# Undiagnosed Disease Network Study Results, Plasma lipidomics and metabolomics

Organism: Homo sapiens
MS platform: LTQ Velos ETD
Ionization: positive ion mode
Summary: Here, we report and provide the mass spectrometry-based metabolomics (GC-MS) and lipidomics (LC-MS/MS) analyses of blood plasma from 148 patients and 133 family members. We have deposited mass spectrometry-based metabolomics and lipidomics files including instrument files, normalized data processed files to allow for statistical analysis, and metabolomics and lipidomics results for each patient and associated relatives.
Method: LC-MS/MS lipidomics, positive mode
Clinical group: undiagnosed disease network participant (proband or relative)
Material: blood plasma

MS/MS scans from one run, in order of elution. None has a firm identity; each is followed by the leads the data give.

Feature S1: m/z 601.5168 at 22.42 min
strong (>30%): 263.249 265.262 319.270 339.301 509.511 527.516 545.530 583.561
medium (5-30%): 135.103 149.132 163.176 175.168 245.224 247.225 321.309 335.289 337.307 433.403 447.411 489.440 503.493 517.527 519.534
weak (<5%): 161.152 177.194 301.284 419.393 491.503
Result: Best ion formula, uncertain: C39H69O4+.

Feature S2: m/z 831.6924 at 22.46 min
strong (>30%): 184.073 [C5H15NO4P+]
Result: Best ion formula, uncertain: C47H96N2O7P+. (p = 0.60)

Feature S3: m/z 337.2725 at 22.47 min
strong (>30%): 337.273 [precursor]
medium (5-30%): 93.069 [C7H9+] 95.085 [C7H11+] 97.101 [C7H13+] 107.085 [C8H11+] 109.101 [C8H13+] 121.101 [C9H13+] 123.116 [C9H15+] 133.101 [C10H13+] 135.117 [C10H15+] 137.132 [C10H17+] 147.116 [C11H15+] 161.132 [C12H17+] 175.148 [C13H19+] 245.226 [C18H29+ (C3H8O3 lost)] 263.236 [C18H31O+ (C3H6O2 lost)]
weak (<5%): 91.054 [C7H7+] 97.064 [C6H9O+] 105.069 [C8H9+] 111.080 [C7H11O+] 111.116 [C8H15+] 119.085 [C9H11+] 125.096 [C8H13O+] 137.096 [C9H13O+] 149.132 [C11H17+] 151.148 [C11H19+] 163.148 [C12H19+] 189.164 [C14H21+]
Result: Tentatively the lipid MG 18:2 (C21H38O4, [M+H-H2O]+). (p = 0.65)

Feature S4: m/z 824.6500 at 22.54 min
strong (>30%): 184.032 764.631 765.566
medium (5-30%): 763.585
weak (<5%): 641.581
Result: Best ion formula, uncertain: C48H91NO7P+. A better scan would help confirm this.

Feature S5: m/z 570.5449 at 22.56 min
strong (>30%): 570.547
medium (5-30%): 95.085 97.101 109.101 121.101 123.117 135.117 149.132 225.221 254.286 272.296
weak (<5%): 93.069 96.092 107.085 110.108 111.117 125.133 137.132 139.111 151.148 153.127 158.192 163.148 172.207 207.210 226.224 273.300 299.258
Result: By mass alone: 163.148 C12H19+, 153.127 C10H17O+, 151.148 C11H19+, 149.132 C11H17+, 139.111 C9H15O+, 137.132 C10H17+, 135.117 C10H15+, 125.133 C9H17+, 123.117 C9H15+, 121.101 C9H13+, 111.117 C8H15+, 109.101 C8H13+, 107.085 C8H11+, 97.101 C7H13+, 95.085 C7H11+, 93.069 C7H9+. No confident formula. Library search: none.

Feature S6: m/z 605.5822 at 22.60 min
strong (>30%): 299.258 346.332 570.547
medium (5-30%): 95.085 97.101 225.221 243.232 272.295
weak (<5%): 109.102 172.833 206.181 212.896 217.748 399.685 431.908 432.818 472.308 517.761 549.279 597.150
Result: Precursor loses H2O + NH3 to 570.547. By mass alone: 97.101 C7H13+, 95.085 C7H11+. No confident formula. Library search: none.

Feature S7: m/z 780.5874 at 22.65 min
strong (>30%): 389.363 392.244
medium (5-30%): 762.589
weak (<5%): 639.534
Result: Best ion formula, uncertain: C45H83NO7P+. A better scan would help confirm this.

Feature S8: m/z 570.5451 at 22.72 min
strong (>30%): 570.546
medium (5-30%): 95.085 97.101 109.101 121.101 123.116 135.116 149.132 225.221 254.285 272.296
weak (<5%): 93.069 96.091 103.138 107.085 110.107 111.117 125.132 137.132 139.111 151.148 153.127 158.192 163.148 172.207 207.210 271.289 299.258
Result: By mass alone: 163.148 C12H19+, 153.127 C10H17O+, 151.148 C11H19+, 149.132 C11H17+, 139.111 C9H15O+, 137.132 C10H17+, 135.116 C10H15+, 125.132 C9H17+, 123.116 C9H15+, 121.101 C9H13+, 111.117 C8H15+, 109.101 C8H13+, 107.085 C8H11+, 97.101 C7H13+, 95.085 C7H11+, 93.069 C7H9+. No confident formula. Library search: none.

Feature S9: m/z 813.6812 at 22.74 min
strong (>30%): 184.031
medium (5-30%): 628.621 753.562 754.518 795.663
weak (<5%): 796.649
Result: Tentatively the lipid SM 42:2;O2 (C47H93N2O6P, [M+H]+). A better scan would help confirm this. (p = 0.68)

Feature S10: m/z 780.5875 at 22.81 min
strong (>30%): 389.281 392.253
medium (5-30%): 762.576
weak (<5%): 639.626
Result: Best ion formula, uncertain: C45H83NO7P+.

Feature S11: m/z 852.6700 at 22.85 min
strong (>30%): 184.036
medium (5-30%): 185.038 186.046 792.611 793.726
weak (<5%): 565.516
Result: Tentatively the lipid PC O-42:5 (C50H92NO7P, [M+H]+). What was isolated is the M+2 isotope of that ion. (p = 0.62)

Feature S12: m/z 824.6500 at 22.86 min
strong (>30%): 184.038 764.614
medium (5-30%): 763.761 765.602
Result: Best ion formula, uncertain: C48H91NO7P+. A better scan would help confirm this.

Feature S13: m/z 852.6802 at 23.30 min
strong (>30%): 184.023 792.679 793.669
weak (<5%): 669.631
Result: Best ion formula, uncertain: C50H95NO7P+. A better scan would help confirm this.

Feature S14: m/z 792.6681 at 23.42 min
strong (>30%): 264.289 612.625 [C39H82NO3+]
medium (5-30%): 614.634 630.650
weak (<5%): 600.611 667.663
Result: Probably HexCer 42:2;O2, C48H91NO8, as [M+H-H2O]+. (p = 0.79)

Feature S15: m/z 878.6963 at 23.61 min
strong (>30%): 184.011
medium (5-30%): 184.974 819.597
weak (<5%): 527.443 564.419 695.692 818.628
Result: Best ion formula, uncertain: C52H97NO7P+. A better scan would help confirm this. Some main peaks are unassigned, so the spectrum may be mixed.

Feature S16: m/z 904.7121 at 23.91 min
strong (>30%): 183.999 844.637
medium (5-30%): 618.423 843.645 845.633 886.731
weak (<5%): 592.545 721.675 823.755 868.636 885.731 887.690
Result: Best ion formula, uncertain: C54H99NO7P+. A better scan would help confirm this.

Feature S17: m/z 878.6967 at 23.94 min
strong (>30%): 184.050 818.638 [C49H89NO6P+ (C3H8O lost)] 819.669
medium (5-30%): 820.708
weak (<5%): 592.544 695.658 817.674
Result: Tentatively the lipid PC 44:3 (C52H98NO8P, [M+H-H2O]+). A better scan would help confirm this. (p = 0.67)

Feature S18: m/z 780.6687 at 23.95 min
strong (>30%): 264.273 600.618
medium (5-30%): 602.598 618.596 [C44H76N+]
weak (<5%): 250.282 588.585 655.630 737.525
Result: C47H90NO7+; most likely C47H91NO8 as [M+H-H2O]+. No structure assigned. A better scan would help confirm this. (p = 0.91)

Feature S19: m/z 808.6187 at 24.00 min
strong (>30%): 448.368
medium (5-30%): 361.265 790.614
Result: Ion formula C47H87NO7P+; adduct and structure open. Likely class: Glycerophospholipids. A better scan would help confirm this. (p = 0.97)
